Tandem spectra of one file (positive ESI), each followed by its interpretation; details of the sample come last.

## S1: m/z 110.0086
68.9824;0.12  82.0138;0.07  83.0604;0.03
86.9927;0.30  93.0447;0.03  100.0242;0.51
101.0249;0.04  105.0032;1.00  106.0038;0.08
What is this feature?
Reads as magnesium adduct ion (MgC3H4NO2+). Confidence 0.96. Retention 0.2 min.

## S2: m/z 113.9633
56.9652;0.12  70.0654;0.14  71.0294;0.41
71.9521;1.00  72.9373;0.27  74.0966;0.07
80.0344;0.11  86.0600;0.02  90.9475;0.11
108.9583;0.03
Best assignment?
Reads as iron adduct ion (FeC2H4NO+). This scan alone may not settle the call. Confidence 0.95. Retention 0.2 min.

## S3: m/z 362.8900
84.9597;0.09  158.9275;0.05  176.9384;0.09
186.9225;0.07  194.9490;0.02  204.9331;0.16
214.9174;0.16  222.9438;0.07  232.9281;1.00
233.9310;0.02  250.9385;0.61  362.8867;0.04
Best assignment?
Likely inorganic or metal-containing ion. Confidence 0.80. Retention 0.2 min.

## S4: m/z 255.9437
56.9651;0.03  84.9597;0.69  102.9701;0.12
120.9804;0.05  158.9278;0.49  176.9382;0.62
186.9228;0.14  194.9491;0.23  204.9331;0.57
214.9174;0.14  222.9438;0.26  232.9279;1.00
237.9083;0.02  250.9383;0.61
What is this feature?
Likely inorganic or metal-containing ion. Confidence 0.80. Retention 0.2 min.

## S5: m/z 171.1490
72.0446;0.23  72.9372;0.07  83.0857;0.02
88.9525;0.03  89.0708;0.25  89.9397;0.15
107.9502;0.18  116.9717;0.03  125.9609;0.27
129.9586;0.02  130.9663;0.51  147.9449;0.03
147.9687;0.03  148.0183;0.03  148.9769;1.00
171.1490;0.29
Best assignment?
Best ion formula, uncertain: C9H19N2O+. Much of the strong signal is not assigned to this ion. Retention 0.1 min.

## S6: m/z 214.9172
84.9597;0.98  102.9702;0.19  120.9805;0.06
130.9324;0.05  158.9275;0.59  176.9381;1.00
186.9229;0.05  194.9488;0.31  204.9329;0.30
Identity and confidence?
Likely inorganic or metal-containing ion. Confidence 0.80. Retention 0.2 min.

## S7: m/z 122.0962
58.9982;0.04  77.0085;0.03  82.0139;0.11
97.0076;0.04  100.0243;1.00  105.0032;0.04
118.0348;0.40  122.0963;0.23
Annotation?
Best ion formula, uncertain: C8H12N+. Much of the strong signal is not assigned to this ion. Retention 0.2 min.

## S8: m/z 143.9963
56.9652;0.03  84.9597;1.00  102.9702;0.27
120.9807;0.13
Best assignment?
Reads as calcium adduct ion (CaC4H5N2Na+). Confidence 0.80. Retention 0.2 min.

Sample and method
Species: Homo sapiens
Acquired on: Q Exactive
Study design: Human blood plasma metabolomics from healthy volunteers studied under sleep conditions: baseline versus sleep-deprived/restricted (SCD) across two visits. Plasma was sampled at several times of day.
Clinical group: sleep deprivation
Material: blood plasma
Sampling clock time: 17:20
Extract: methanol-water (4:1)
Method: C18 positive mode Q Exactive
Time: Visit2
Data set: ONR Primary - Human-Plasma
Keywords: GNPS, metabolomics, sleep, humans
Repository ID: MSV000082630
